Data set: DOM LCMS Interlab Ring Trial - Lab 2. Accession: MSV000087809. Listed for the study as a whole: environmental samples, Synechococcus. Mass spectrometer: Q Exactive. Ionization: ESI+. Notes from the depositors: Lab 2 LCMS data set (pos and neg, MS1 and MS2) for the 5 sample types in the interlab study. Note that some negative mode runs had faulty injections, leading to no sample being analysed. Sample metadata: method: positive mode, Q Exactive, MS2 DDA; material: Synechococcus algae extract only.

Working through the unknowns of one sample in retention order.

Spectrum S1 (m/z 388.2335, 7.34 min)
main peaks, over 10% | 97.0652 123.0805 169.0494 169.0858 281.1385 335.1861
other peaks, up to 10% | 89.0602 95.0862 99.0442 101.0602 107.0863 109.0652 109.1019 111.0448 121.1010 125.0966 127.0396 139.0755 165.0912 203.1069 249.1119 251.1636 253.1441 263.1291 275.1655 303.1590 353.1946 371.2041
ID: C19H34NO7+; most likely C19H30O7 as [M+NH4]+. No structure assigned. Some main peaks are unassigned, so the spectrum may be mixed.

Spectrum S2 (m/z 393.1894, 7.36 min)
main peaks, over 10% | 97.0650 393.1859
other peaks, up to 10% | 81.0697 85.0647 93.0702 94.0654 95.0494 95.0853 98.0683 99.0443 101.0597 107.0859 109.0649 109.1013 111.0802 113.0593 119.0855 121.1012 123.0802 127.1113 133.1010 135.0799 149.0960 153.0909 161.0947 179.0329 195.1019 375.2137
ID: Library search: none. Candidate ion formulas, none certain: C19H30NaO7+, score 0.18. Small ions: 149.0960 C10H13O+, 133.1010 C10H13+, 119.0855 C9H11+, 111.0802 C7H11O+, 109.1013 C8H13+, 109.0649 C7H9O+, 107.0859 C8H11+, 101.0597 C5H9O2+, 99.0443 C5H7O2+, 97.0650 C6H9O+, 95.0853 C7H11+, 95.0494 C6H7O+, 94.0654 C6H8N+, 93.0702 C7H9+, 85.0647 C5H9O+, 81.0697 C6H9+.

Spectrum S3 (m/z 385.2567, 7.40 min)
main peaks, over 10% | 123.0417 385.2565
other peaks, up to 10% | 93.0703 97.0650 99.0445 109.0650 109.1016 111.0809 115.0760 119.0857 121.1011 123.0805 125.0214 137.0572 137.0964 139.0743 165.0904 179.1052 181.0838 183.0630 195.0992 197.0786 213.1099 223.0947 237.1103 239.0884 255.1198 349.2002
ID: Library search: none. No formula scored well. Small ions: 119.0857 C9H11+, 115.0760 C6H11O2+, 111.0809 C7H11O+, 109.1016 C8H13+, 109.0650 C7H9O+, 99.0445 C5H7O2+, 97.0650 C6H9O+, 93.0703 C7H9+.

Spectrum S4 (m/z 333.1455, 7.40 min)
main peaks, over 10% | 259.1081 [C14H15N2O3+ loss of C3H6O2] 273.1240 [C15H17N2O3+ loss of C2H4O2] 301.1187 [C16H17N2O4+ loss of CH4O]
other peaks, up to 10% | 95.0861 97.0652 99.0448 101.0600 109.0653 109.1013 113.0601 123.0806 136.0759 169.0858 170.0890 255.1130
ID: C17H21N2O5+; most likely C17H20N2O5 as [M+H]+. No structure assigned.

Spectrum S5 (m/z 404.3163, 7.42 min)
main peaks, over 10% | 83.0858 [C6H11+] 95.0857 [C7H11+] 97.0651 [C6H9O+] 99.0445 [C5H7O2+] 101.0602 [C5H9O2+] 108.0812 [C7H10N+] 109.1015 [C8H13+] 111.0442 [C6H7O2+] 111.0807 [C7H11O+] 113.0600 [C6H9O2+] 123.0806 136.0620 136.1121 [C9H14N+] 191.1061 [C12H15O2+] 227.1280 404.3172 [precursor]
other peaks, up to 10% | 69.0700 [C5H9+] 93.0701 [C7H9+] 95.0496 [C6H7O+] 99.0811 [C6H11O+] 109.0653 [C7H9O+] 115.0757 [C6H11O2+] 121.1015 125.0966 157.0858 [C8H13O3+] 163.1123 [C11H15O+] 169.0863 [C9H13O3+] 181.1226 [C11H17O2+]
ID: Best ion formula, uncertain: C25H42NO3+.

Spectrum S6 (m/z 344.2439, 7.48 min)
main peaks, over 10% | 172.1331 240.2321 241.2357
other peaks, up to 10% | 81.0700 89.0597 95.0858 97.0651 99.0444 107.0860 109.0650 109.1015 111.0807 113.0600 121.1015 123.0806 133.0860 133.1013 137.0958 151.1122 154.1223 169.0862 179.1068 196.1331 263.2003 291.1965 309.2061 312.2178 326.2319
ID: Composition C18H34NO5+; not identified further.

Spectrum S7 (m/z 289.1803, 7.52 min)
main peaks, over 10% | 88.0758 248.1646 271.1691 [C18H23O2+ loss of H2O] 289.1799 [precursor]
other peaks, up to 10% | 57.0337 [C3H5O+] 81.0699 [C6H9+] 89.0793 90.9767 95.0859 [C7H11+] 97.0650 [C6H9O+] 99.0442 [C5H7O2+] 105.0704 [C8H9+] 109.0649 [C7H9O+] 113.0599 [C6H9O2+] 119.0856 [C9H11+] 121.1013 149.0962 [C10H13O+] 159.0806 [C11H11O+] 161.0961 [C11H13O+] 163.0751 [C10H11O2+] 177.0907 [C11H13O2+] 187.1107 199.1116 [C14H15O+ loss of C4H10O2] 228.2037 231.1384 [C15H19O2+ loss of C3H6O] 247.1332 [C15H19O3+ loss of C3H6] 248.2371 253.1588 [C18H21O+ loss of 2 H2O]
ID: Composition C18H25O3+; not identified further.

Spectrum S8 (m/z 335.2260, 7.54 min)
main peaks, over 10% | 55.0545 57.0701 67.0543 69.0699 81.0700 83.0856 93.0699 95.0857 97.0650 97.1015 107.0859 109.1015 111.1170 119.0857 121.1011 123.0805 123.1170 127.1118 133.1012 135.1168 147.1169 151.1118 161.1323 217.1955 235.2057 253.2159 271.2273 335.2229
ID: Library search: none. Candidate ion formulas, none certain: C17H35O4S+, score 0.90. The first would be C17H34O4S as [M+H]+. Under C17H35O4S+: assigned ions: 271.2273 C16H31O3+, 253.2159 C16H29O2+, 235.2057 C16H27O+, 217.1955 C16H25+, 161.1323 C12H17+, 151.1118 C10H15O+, 147.1169 C11H15+, 135.1168 C10H15+, 133.1012 C10H13+, 127.1118 C8H15O+, 123.1170 C9H15+, 119.0857 C9H11+, 111.1170 C8H15+, 109.1015 C8H13+, 107.0859 C8H11+, 97.1015 C7H13+, 97.0650 C6H9O+, 95.0857 C7H11+, 93.0699 C7H9+, 83.0856 C6H11+, 81.0700 C6H9+, 69.0699 C5H9+, 67.0543 C5H7+, 57.0701 C4H9+, 55.0545 C4H7+.

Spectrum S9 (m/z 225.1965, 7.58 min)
main peaks, over 10% | 100.1124 [C6H14N+] 225.1964 [precursor]
other peaks, up to 10% | 61.0398 83.0857 [C6H11+] 95.0494 [C6H7O+] 95.0857 [C7H11+] 97.0653 [C6H9O+] 99.0444 105.0706 [C8H9+] 107.0858 [C8H11+] 109.1015 [C8H13+] 111.0444 113.0596 119.0857 [C9H11+] 121.1013 123.0805 133.1012 [C10H13+ loss of C3H12N2O] 137.0962 143.1180 [C7H15N2O+ loss of C6H10] 147.1168 [C11H15+ loss of C2H10N2O] 149.0965 149.1326 [C11H17+ loss of C2H8N2O] 151.1121 [C10H15O+ loss of C3H10N2] 165.0908 165.1273 [C11H17O+ loss of C2H8N2] 179.1063 193.1224 207.1381
ID: [M+H]+ of C13H24N2O; a weak lead is Dicyclohexylurea, O=C(NC1CCCCC1)NC1CCCCC1 or something close to it.
Chance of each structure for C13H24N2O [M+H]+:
Dicyclohexylurea, O=C(NC1CCCCC1)NC1CCCCC1: 0.43
other: 0.57

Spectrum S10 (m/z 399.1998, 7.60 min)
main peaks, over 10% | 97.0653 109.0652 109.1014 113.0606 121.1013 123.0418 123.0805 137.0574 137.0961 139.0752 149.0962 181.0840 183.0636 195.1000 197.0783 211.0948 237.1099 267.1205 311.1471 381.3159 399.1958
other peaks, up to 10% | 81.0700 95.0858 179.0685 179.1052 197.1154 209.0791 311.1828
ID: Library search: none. Candidate ion formulas, none certain: C18H32NaO8+, score 0.23. Small ions: 149.0962 C10H13O+, 109.1014 C8H13+, 109.0652 C7H9O+, 97.0653 C6H9O+, 95.0858 C7H11+, 81.0700 C6H9+.

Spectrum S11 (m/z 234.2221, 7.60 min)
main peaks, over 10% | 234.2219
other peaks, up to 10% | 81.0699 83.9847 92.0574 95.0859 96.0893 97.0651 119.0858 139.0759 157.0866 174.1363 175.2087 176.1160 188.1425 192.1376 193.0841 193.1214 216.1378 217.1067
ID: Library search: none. No formula scored well. Small ions: 119.0858 C9H11+, 95.0859 C7H11+, 81.0699 C6H9+.

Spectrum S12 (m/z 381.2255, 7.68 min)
main peaks, over 10% | 123.0806 381.2263 [precursor]
other peaks, up to 10% | 81.0700 [C6H9+] 95.0859 [C7H11+] 97.0653 [C6H9O+] 99.0445 [C5H7O2+] 101.0604 [C5H9O2+] 107.0858 [C8H11+] 109.0651 [C7H9O+] 109.1016 [C8H13+] 111.0806 [C7H11O+] 113.0600 [C6H9O2+] 115.0759 [C6H11O2+] 121.1016 123.0419 [C5H8NaO2+] 125.0966 137.0965 139.1117 [C9H15O+] 177.0894 [C9H14NaO2+] 179.1051 [C9H16NaO2+] 209.0791 [C9H14NaO4+] 223.0951 [C10H16NaO4+] 237.1101 [C11H18NaO4+] 293.1371 [C14H22NaO5+ loss of C5H12O] 293.1720 [C15H26NaO4+ loss of C4H8O2] 321.1686 [C16H26NaO5+ loss of C3H8O] 323.1473 [C15H24NaO6+ loss of C4H10] 363.2149 [C19H32NaO5+ loss of H2O]
ID: Best ion formula, uncertain: C19H34NaO6+.

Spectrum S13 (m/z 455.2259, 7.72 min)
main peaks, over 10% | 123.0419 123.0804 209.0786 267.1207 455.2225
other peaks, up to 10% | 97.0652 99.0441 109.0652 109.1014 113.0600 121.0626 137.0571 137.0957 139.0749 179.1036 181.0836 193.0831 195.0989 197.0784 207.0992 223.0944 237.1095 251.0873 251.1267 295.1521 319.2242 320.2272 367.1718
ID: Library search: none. Candidate ion formulas, none certain: C21H36NaO9+, score 0.22. Small ions: 113.0600 C6H9O2+, 109.1014 C8H13+, 109.0652 C7H9O+, 99.0441 C5H7O2+, 97.0652 C6H9O+.

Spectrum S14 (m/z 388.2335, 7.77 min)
main peaks, over 10% | 67.0544 [C5H7+] 81.0704 [C6H9+] 97.0651 [C6H9O+] 97.1018 [C7H13+] 99.0448 [C5H7O2+] 101.0605 [C5H9O2+] 105.0705 [C8H9+] 107.0863 [C8H11+] 109.0650 [C7H9O+] 109.1018 [C8H13+] 111.0448 [C6H7O2+] 111.0810 [C7H11O+] 113.0604 [C6H9O2+] 123.0807 125.0603 [C7H9O2+] 125.0962 127.0757 [C7H11O2+] 137.0965 151.0753 [C9H11O2+] 153.0918 [C9H13O2+] 169.0860 [C9H13O3+] 171.0656 [C8H11O4+] 203.1273 [C10H19O4+] 229.1234 261.1508 303.1607 321.1714 339.1812 [C18H27O6+ loss of CH7NO]
ID: Best ion formula, uncertain: C19H34NO7+.

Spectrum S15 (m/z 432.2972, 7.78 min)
main peaks, over 10% | 136.0617 [C5H6N5+] 164.0932 [C7H10N5+] 432.2969 [precursor]
other peaks, up to 10% | 57.0700 67.0543 81.0699 89.0597 93.0702 95.0856 [C7H11+] 97.0651 [C6H9O+] 97.1013 99.0443 [C5H7O2+] 99.0808 101.0600 [C5H9O2+] 107.0858 109.0648 [C7H9O+] 109.1015 [C8H13+] 111.0443 111.0806 [C7H11O+] 113.0600 [C6H9O2+] 115.0754 [C6H11O2+] 121.1012 123.0806 136.1116 [C9H14N+] 137.0957 153.0910 169.0859 [C9H13O3+] 414.2843
ID: C23H38N5O3+; most likely C23H37N5O3 as [M+H]+. No structure assigned.
Chance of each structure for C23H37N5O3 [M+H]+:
O=C(O)CCCCCCCCCCCCCCCCC(=O)Nc1ncnc2nc[nH]c12 (in silico): 0.14
10-(6-aminopurin-9-yl)-8-oxooctadecanoic acid, CCCCCCCCC(CC(=O)CCCCCCC(=O)O)n1cnc2c(N)ncnc21: 0.11
9-(6-aminopurin-9-yl)-8-oxooctadecanoic acid, CCCCCCCCCC(C(=O)CCCCCCC(=O)O)n1cnc2c(N)ncnc21: 0.07
other: 0.68
